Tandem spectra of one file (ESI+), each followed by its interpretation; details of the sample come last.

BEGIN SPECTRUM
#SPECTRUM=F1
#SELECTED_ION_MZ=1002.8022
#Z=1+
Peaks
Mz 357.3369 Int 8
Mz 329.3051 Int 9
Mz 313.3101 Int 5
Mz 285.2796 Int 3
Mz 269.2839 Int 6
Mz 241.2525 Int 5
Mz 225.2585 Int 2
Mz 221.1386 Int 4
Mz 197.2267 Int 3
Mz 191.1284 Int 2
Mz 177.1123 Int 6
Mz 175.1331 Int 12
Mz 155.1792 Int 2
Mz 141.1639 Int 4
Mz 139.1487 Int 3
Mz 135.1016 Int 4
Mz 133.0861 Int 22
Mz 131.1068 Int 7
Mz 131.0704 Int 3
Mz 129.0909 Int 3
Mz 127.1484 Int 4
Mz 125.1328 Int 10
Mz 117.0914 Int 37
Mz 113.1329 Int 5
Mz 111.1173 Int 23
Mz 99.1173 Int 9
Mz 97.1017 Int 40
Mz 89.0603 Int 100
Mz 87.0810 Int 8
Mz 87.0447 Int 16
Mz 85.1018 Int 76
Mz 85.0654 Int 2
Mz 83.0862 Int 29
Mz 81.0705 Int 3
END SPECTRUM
Best ion formula, uncertain: C53H112NO15+. (p = 0.72). Retention 12.1 min.
Annotated peaks: m/z 83.0862 C6H11+; m/z 85.1018 C6H13+; m/z 87.0447 C4H7O2+; m/z 87.0810 C5H11O+; m/z 97.1017 C7H13+; m/z 99.1173 C7H15+; m/z 111.1173 C8H15+; m/z 113.1329 C8H17+; m/z 117.0914 C6H13O2+; m/z 125.1328 C9H17+; m/z 131.1068 C7H15O2+; m/z 135.1016 C6H15O3+; m/z 141.1639 C10H21+; m/z 175.1331 C9H19O3+; m/z 241.2525 C16H33O+; m/z 269.2839 C18H37O+; m/z 313.3101 C20H41O2+; m/z 329.3051 C20H41O3+; m/z 357.3369 C22H45O3+

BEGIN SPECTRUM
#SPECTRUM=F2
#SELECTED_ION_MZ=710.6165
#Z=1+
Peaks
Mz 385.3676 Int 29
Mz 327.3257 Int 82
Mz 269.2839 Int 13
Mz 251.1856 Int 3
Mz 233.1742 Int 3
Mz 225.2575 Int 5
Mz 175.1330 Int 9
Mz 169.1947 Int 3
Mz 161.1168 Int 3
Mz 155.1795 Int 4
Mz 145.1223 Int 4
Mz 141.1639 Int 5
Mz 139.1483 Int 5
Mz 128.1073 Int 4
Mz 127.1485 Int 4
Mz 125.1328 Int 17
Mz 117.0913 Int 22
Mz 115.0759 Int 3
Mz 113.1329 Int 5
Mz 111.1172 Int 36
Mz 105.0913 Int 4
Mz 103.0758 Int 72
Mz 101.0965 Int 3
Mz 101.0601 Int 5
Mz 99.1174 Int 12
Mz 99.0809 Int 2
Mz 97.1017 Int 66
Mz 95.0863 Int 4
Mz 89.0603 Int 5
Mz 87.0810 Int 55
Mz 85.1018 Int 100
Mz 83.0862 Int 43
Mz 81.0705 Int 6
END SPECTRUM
Best ion formula, uncertain: C39H84NO9+. (p = 0.54). Retention 12.1 min.
Annotated peaks: m/z 81.0705 C6H9+; m/z 83.0862 C6H11+; m/z 85.1018 C6H13+; m/z 87.0810 C5H11O+; m/z 97.1017 C7H13+; m/z 99.1174 C7H15+; m/z 101.0601 C5H9O2+; m/z 103.0758 C5H11O2+; m/z 111.1172 C8H15+; m/z 113.1329 C8H17+; m/z 117.0913 C6H13O2+; m/z 125.1328 C9H17+; m/z 127.1485 C9H19+; m/z 139.1483 C10H19+; m/z 141.1639 C10H21+; m/z 145.1223 C8H17O2+; m/z 175.1330 C9H19O3+; m/z 225.2575 C16H33+; m/z 269.2839 C18H37O+; m/z 327.3257 C21H43O2+; m/z 385.3676 C24H49O3+

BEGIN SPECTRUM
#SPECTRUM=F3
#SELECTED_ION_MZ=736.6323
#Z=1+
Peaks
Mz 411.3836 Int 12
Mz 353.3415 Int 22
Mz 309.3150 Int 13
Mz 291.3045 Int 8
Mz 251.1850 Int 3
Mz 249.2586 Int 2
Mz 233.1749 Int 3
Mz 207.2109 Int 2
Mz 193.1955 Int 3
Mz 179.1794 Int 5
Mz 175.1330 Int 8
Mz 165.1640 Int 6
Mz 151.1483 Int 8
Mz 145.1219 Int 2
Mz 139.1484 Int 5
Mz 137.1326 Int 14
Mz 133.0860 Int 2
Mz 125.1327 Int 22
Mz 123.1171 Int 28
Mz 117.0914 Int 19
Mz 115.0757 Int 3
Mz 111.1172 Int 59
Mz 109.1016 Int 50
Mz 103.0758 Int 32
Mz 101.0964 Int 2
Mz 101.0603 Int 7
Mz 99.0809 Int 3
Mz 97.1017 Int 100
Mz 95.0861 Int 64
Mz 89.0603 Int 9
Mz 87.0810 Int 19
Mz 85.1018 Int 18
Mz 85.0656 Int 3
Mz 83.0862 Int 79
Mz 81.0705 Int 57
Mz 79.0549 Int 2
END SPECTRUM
Low-mass fragments fit 165.1640 C12H21+, 151.1483 C11H19+, 139.1484 C10H19+, 137.1326 C10H17+, 125.1327 C9H17+, 123.1171 C9H15+, 117.0914 C6H13O2+, 111.1172 C8H15+, 109.1016 C8H13+, 103.0758 C5H11O2+, 101.0603 C5H9O2+, 97.1017 C7H13+, 95.0861 C7H11+, 89.0603 C4H9O2+, 87.0810 C5H11O+, 85.1018 C6H13+, 83.0862 C6H11+, 81.0705 C6H9+. Ranked ion formulas (unconfirmed): C40H87N3O6P+ (100% of fragment height). Retention 12.2 min.

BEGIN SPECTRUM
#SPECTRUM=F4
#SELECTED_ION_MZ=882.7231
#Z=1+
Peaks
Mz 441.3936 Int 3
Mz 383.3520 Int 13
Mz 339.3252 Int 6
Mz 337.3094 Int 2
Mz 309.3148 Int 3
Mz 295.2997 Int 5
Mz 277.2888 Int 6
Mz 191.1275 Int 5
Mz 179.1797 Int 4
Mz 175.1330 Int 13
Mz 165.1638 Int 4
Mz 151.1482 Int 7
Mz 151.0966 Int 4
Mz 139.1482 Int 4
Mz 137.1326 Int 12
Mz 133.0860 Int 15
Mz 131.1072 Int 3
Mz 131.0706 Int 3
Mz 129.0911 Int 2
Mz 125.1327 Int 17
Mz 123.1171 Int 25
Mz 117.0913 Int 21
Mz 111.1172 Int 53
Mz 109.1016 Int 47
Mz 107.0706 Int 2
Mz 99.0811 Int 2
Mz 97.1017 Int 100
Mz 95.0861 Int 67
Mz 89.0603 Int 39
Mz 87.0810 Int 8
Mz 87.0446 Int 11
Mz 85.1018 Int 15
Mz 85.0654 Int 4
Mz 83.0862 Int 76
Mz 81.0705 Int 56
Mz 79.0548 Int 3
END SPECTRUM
Low-mass fragments fit 151.1482 C11H19+, 137.1326 C10H17+, 133.0860 C6H13O3+, 125.1327 C9H17+, 123.1171 C9H15+, 117.0913 C6H13O2+, 111.1172 C8H15+, 109.1016 C8H13+, 97.1017 C7H13+, 95.0861 C7H11+, 89.0603 C4H9O2+, 87.0810 C5H11O+, 87.0446 C4H7O2+, 85.1018 C6H13+, 83.0862 C6H11+, 81.0705 C6H9+. Often a marker: 89.0603 (polyethylene glycol unit); isomers are possible. Retention 12.2 min.

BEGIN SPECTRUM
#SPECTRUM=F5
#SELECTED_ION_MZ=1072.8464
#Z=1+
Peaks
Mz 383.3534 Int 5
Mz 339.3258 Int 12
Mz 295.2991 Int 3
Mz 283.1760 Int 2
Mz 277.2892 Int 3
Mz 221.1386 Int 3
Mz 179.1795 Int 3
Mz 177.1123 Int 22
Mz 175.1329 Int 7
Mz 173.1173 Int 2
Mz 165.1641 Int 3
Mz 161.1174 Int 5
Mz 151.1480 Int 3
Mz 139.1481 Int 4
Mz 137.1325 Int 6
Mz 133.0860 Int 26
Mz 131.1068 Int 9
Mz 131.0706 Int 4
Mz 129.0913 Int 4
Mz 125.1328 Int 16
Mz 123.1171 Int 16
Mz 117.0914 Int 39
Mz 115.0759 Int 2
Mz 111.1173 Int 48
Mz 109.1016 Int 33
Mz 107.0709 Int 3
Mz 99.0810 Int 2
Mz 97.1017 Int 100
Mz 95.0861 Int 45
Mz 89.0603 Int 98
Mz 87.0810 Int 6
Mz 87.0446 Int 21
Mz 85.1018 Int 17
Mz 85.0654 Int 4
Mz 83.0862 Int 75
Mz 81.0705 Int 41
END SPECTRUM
Low-mass fragments fit 161.1174 C8H17O3+, 137.1325 C10H17+, 133.0860 C6H13O3+, 131.1068 C7H15O2+, 125.1328 C9H17+, 123.1171 C9H15+, 117.0914 C6H13O2+, 111.1173 C8H15+, 109.1016 C8H13+, 97.1017 C7H13+, 95.0861 C7H11+, 89.0603 C4H9O2+, 87.0810 C5H11O+, 87.0446 C4H7O2+, 85.1018 C6H13+, 83.0862 C6H11+, 81.0705 C6H9+. Often a marker: 133.0860 (polyethylene glycol unit), 89.0603 (polyethylene glycol unit); isomers are possible. Retention 12.2 min.

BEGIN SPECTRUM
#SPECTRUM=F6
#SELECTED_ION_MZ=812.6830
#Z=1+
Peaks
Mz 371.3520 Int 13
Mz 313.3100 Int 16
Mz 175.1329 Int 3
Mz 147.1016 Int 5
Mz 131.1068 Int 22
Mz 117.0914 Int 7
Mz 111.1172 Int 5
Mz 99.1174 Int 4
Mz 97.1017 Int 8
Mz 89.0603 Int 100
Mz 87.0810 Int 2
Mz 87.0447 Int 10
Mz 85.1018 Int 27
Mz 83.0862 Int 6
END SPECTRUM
Best ion formula, uncertain: C44H94NO11+. (p = 0.72). Retention 12.2 min.
Annotated peaks: m/z 83.0862 C6H11+; m/z 85.1018 C6H13+; m/z 87.0447 C4H7O2+; m/z 97.1017 C7H13+; m/z 111.1172 C8H15+; m/z 117.0914 C6H13O2+; m/z 131.1068 C7H15O2+; m/z 147.1016 C7H15O3+; m/z 313.3100 C20H41O2+; m/z 371.3520 C23H47O3+

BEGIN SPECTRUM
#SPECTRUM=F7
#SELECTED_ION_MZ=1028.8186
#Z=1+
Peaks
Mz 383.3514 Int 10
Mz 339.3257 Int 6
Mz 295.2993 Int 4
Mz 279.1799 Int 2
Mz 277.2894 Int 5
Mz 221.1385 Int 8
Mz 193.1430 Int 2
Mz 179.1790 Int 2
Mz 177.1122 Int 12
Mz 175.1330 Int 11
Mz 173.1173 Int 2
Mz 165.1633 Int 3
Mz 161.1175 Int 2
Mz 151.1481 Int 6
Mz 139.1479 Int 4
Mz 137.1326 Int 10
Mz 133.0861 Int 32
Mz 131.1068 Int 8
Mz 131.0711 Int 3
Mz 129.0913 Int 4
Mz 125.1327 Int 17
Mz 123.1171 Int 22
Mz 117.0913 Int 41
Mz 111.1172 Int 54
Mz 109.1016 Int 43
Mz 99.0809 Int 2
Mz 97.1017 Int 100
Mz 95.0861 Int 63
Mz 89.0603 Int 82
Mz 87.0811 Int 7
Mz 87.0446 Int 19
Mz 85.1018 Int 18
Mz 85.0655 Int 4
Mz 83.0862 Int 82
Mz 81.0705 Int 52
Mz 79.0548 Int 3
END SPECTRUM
Low-mass fragments fit 151.1481 C11H19+, 137.1326 C10H17+, 133.0861 C6H13O3+, 131.1068 C7H15O2+, 125.1327 C9H17+, 123.1171 C9H15+, 117.0913 C6H13O2+, 111.1172 C8H15+, 109.1016 C8H13+, 97.1017 C7H13+, 95.0861 C7H11+, 89.0603 C4H9O2+, 87.0811 C5H11O+, 87.0446 C4H7O2+, 85.1018 C6H13+, 83.0862 C6H11+, 81.0705 C6H9+. Often a marker: 133.0861 (polyethylene glycol unit), 89.0603 (polyethylene glycol unit); isomers are possible. Retention 12.2 min.

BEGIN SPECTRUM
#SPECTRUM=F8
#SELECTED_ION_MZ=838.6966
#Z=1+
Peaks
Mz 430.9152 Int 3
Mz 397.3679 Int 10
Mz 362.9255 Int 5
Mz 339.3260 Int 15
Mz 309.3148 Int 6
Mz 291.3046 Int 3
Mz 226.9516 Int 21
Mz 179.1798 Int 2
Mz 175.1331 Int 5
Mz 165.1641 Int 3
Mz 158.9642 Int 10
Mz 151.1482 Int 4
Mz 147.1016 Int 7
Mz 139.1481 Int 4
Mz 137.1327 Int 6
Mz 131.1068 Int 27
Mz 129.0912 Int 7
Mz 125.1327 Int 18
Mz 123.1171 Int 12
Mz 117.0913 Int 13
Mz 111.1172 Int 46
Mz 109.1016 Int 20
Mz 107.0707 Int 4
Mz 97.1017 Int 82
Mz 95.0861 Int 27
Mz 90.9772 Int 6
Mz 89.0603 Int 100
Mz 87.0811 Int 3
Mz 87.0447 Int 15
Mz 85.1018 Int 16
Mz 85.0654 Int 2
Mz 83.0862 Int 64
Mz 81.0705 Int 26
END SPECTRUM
Best ion formula, uncertain: C53H92NO6+. The call may need more than this one scan. (p = 0.55). Retention 12.2 min.
Annotated peaks: m/z 81.0705 C6H9+; m/z 83.0862 C6H11+; m/z 85.1018 C6H13+; m/z 87.0447 C4H7O2+; m/z 95.0861 C7H11+; m/z 97.1017 C7H13+; m/z 109.1016 C8H13+; m/z 111.1172 C8H15+; m/z 117.0913 C6H13O2+; m/z 123.1171 C9H15+; m/z 125.1327 C9H17+; m/z 129.0912 C7H13O2+; m/z 131.1068 C7H15O2+; m/z 137.1327 C10H17+; m/z 139.1481 C10H19+; m/z 147.1016 C7H15O3+; m/z 175.1331 C9H19O3+; m/z 309.3148 C21H41O+; m/z 339.3260 C22H43O2+; m/z 397.3679 C25H49O3+

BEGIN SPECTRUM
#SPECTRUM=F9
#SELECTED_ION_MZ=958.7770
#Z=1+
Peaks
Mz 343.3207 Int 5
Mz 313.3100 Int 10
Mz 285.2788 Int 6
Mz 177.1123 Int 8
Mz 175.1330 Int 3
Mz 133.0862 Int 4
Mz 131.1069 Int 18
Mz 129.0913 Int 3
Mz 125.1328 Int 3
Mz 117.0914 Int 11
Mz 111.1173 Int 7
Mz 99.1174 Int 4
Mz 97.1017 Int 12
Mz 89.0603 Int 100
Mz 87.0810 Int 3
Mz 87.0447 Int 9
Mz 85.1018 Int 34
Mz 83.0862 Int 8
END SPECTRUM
Ion C51H108NO14+, likely [M+NH4]+ of C51H104O14; structure open. (p = 0.72). Retention 12.4 min.
Annotated peaks: m/z 83.0862 C6H11+; m/z 85.1018 C6H13+; m/z 87.0447 C4H7O2+; m/z 97.1017 C7H13+; m/z 99.1174 C7H15+; m/z 111.1173 C8H15+; m/z 117.0914 C6H13O2+; m/z 131.1069 C7H15O2+; m/z 285.2788 C18H37O2+; m/z 313.3100 C20H41O2+; m/z 343.3207 C21H43O3+

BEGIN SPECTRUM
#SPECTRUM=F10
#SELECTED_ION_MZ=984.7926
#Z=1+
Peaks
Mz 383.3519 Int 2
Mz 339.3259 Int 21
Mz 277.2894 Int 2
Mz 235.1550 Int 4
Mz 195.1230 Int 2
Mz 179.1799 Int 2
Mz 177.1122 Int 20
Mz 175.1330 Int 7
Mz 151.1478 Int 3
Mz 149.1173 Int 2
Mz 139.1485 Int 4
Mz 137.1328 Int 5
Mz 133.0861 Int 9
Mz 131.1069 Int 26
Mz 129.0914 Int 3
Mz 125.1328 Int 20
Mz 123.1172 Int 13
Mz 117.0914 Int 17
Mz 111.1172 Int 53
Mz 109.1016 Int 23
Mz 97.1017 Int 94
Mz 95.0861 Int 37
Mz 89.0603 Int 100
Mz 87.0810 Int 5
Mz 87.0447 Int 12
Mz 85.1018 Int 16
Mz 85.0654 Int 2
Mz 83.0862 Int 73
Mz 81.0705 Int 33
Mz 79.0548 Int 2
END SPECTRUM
Best ion formula, uncertain: C53H110NO14+. Another ion of the same compound would help confirm this. (p = 0.67). Retention 12.4 min.
Annotated peaks: m/z 81.0705 C6H9+; m/z 83.0862 C6H11+; m/z 85.1018 C6H13+; m/z 87.0447 C4H7O2+; m/z 87.0810 C5H11O+; m/z 95.0861 C7H11+; m/z 97.1017 C7H13+; m/z 109.1016 C8H13+; m/z 111.1172 C8H15+; m/z 117.0914 C6H13O2+; m/z 123.1172 C9H15+; m/z 125.1328 C9H17+; m/z 131.1069 C7H15O2+; m/z 137.1328 C10H17+; m/z 175.1330 C9H19O3+; m/z 235.1550 C11H23O5+; m/z 339.3259 C22H43O2+

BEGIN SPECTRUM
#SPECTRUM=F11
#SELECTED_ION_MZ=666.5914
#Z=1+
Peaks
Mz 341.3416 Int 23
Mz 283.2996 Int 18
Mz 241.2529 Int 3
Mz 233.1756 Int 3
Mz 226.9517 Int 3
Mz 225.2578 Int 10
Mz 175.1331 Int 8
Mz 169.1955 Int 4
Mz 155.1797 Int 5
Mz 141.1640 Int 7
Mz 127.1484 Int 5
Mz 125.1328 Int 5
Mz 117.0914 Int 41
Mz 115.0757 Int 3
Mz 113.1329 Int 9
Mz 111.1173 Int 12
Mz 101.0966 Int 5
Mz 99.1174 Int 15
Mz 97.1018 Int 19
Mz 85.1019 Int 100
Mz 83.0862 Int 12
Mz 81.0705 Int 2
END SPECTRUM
Low-mass fragments fit 155.1797 C11H23+, 141.1640 C10H21+, 127.1484 C9H19+, 125.1328 C9H17+, 117.0914 C6H13O2+, 113.1329 C8H17+, 111.1173 C8H15+, 99.1174 C7H15+, 97.1018 C7H13+, 85.1019 C6H13+, 83.0862 C6H11+. Retention 12.4 min.

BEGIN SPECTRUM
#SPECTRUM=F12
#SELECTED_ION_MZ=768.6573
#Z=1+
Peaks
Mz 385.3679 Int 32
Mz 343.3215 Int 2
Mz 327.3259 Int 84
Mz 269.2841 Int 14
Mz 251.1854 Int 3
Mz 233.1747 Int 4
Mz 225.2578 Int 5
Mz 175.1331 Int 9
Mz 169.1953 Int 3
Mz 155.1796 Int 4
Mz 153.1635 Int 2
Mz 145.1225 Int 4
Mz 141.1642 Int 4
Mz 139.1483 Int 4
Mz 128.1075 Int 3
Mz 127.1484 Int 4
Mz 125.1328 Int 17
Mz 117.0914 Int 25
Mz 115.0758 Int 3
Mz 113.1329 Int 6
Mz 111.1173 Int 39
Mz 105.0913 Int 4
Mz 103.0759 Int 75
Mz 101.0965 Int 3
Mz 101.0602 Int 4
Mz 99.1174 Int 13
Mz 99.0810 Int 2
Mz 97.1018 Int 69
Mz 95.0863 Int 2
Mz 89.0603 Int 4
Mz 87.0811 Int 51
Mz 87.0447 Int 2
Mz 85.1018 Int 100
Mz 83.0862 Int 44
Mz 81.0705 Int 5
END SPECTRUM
Ion C42H90NO10+, likely [M+NH4]+ of C42H86O10; structure open. Likely class: Organooxygen compounds. (p = 0.81). Retention 12.5 min.
Annotated peaks: m/z 81.0705 C6H9+; m/z 83.0862 C6H11+; m/z 85.1018 C6H13+; m/z 87.0811 C5H11O+; m/z 97.1018 C7H13+; m/z 99.1174 C7H15+; m/z 101.0602 C5H9O2+; m/z 103.0759 C5H11O2+; m/z 111.1173 C8H15+; m/z 113.1329 C8H17+; m/z 117.0914 C6H13O2+; m/z 125.1328 C9H17+; m/z 127.1484 C9H19+; m/z 139.1483 C10H19+; m/z 145.1225 C8H17O2+; m/z 175.1331 C9H19O3+; m/z 225.2578 C16H33+; m/z 269.2841 C18H37O+; m/z 327.3259 C21H43O2+; m/z 385.3679 C24H49O3+
Ranked candidates for C42H86O10 [M+NH4]+: CCCCCCCCCCCCCCCCOCCOCC(C)OCC(C)OCC(C)OCC(C)OCC(C)OCC(C)OCC(C)OCC(C)O (in silico): 13%; other: 87%

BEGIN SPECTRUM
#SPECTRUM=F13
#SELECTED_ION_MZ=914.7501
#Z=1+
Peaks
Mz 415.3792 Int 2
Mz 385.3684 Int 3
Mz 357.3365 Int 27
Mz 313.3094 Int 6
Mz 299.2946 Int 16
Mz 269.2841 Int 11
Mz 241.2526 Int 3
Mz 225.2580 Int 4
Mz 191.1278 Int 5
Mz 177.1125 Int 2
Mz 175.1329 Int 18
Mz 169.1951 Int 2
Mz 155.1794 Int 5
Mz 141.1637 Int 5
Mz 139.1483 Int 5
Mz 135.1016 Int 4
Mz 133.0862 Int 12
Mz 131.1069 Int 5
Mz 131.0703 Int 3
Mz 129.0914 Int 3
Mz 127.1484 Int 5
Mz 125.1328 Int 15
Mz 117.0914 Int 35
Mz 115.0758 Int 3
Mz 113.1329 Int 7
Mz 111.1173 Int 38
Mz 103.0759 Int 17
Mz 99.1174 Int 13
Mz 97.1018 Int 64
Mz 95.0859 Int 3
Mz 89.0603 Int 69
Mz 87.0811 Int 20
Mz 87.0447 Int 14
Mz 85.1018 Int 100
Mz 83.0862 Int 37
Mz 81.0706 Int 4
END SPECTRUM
Ion C49H104NO13+, likely [M+NH4]+ of C49H100O13; structure open. (p = 0.79). Retention 12.5 min.
Annotated peaks: m/z 81.0706 C6H9+; m/z 83.0862 C6H11+; m/z 85.1018 C6H13+; m/z 87.0447 C4H7O2+; m/z 87.0811 C5H11O+; m/z 97.1018 C7H13+; m/z 99.1174 C7H15+; m/z 103.0759 C5H11O2+; m/z 111.1173 C8H15+; m/z 113.1329 C8H17+; m/z 117.0914 C6H13O2+; m/z 125.1328 C9H17+; m/z 127.1484 C9H19+; m/z 131.1069 C7H15O2+; m/z 135.1016 C6H15O3+; m/z 139.1483 C10H19+; m/z 141.1637 C10H21+; m/z 155.1794 C11H23+; m/z 175.1329 C9H19O3+; m/z 191.1278 C9H19O4+; m/z 269.2841 C18H37O+; m/z 299.2946 C19H39O2+; m/z 313.3094 C20H41O2+; m/z 357.3365 C22H45O3+

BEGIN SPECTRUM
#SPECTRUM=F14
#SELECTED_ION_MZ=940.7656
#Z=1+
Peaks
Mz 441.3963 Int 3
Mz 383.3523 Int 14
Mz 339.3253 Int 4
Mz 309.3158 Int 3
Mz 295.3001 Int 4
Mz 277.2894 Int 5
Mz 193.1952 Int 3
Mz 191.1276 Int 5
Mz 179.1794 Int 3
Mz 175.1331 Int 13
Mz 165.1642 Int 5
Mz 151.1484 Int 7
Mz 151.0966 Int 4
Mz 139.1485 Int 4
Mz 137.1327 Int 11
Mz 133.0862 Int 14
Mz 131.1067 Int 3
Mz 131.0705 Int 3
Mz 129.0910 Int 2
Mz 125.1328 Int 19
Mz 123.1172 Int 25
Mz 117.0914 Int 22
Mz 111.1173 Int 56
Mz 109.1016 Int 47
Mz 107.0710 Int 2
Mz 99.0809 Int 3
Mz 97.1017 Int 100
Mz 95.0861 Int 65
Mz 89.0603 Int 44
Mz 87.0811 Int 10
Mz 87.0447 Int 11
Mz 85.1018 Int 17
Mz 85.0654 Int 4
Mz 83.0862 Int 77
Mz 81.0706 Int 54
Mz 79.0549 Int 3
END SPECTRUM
Best ion formula, uncertain: C51H106NO13+. Another ion of the same compound would help confirm this. (p = 0.59). Retention 12.5 min.
Annotated peaks: m/z 81.0706 C6H9+; m/z 83.0862 C6H11+; m/z 85.1018 C6H13+; m/z 87.0447 C4H7O2+; m/z 87.0811 C5H11O+; m/z 95.0861 C7H11+; m/z 97.1017 C7H13+; m/z 109.1016 C8H13+; m/z 111.1173 C8H15+; m/z 117.0914 C6H13O2+; m/z 123.1172 C9H15+; m/z 125.1328 C9H17+; m/z 137.1327 C10H17+; m/z 151.1484 C11H19+; m/z 165.1642 C12H21+; m/z 175.1331 C9H19O3+; m/z 191.1276 C9H19O4+; m/z 277.2894 C20H37+; m/z 339.3253 C22H43O2+; m/z 383.3523 C24H47O3+

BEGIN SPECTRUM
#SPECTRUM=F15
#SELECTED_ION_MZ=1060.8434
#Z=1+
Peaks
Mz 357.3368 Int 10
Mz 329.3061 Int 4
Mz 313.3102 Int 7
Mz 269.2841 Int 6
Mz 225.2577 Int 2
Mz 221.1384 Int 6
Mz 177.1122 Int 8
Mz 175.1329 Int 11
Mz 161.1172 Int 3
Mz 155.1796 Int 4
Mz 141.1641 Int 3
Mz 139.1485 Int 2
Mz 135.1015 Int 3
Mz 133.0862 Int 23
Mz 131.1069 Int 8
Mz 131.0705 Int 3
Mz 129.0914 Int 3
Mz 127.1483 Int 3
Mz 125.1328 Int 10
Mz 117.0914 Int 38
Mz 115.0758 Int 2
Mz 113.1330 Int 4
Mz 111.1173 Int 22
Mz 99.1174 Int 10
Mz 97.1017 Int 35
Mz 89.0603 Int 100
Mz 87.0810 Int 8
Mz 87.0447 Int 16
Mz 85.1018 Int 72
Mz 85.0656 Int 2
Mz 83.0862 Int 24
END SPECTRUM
Ion C56H118NO16+, likely [M+NH4]+ of C56H114O16; structure open. (p = 0.81). Retention 12.6 min.
Annotated peaks: m/z 83.0862 C6H11+; m/z 85.1018 C6H13+; m/z 87.0447 C4H7O2+; m/z 87.0810 C5H11O+; m/z 97.1017 C7H13+; m/z 99.1174 C7H15+; m/z 111.1173 C8H15+; m/z 113.1330 C8H17+; m/z 117.0914 C6H13O2+; m/z 125.1328 C9H17+; m/z 131.1069 C7H15O2+; m/z 175.1329 C9H19O3+; m/z 269.2841 C18H37O+; m/z 313.3102 C20H41O2+; m/z 329.3061 C20H41O3+; m/z 357.3368 C22H45O3+

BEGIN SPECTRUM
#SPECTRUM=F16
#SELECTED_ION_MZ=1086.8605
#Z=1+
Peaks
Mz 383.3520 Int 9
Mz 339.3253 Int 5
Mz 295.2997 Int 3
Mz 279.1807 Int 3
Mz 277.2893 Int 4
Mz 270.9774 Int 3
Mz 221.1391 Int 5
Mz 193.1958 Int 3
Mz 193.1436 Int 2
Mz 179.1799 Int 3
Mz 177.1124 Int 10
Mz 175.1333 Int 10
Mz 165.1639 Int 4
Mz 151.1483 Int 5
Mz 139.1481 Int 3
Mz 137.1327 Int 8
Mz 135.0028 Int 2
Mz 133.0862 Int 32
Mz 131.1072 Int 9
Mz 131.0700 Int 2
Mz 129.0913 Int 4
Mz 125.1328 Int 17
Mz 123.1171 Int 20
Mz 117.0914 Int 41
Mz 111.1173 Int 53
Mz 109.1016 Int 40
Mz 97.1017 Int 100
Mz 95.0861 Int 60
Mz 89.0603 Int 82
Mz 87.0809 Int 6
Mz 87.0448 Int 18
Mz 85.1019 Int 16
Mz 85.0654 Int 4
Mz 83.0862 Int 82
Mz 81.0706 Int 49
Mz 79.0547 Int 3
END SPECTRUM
Best ion formula, uncertain: C58H120NO16+. Another ion of the same compound would help confirm this. (p = 0.65). Retention 12.6 min.
Annotated peaks: m/z 81.0706 C6H9+; m/z 83.0862 C6H11+; m/z 85.1019 C6H13+; m/z 87.0448 C4H7O2+; m/z 87.0809 C5H11O+; m/z 95.0861 C7H11+; m/z 97.1017 C7H13+; m/z 109.1016 C8H13+; m/z 111.1173 C8H15+; m/z 117.0914 C6H13O2+; m/z 123.1171 C9H15+; m/z 125.1328 C9H17+; m/z 131.1072 C7H15O2+; m/z 137.1327 C10H17+; m/z 151.1483 C11H19+; m/z 175.1333 C9H19O3+; m/z 339.3253 C22H43O2+; m/z 383.3520 C24H47O3+

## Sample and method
Organism or sample type: Mus musculus
MS platform: Q Exactive
Preparation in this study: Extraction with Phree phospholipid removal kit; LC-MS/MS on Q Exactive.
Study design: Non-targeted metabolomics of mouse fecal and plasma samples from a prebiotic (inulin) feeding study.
Material: feces
Extract: Phree phospholipid removal kit
Treatment: inulin prebiotic
Data set: Plasma and Fecal Samples
Keywords: metabolomics, plasma
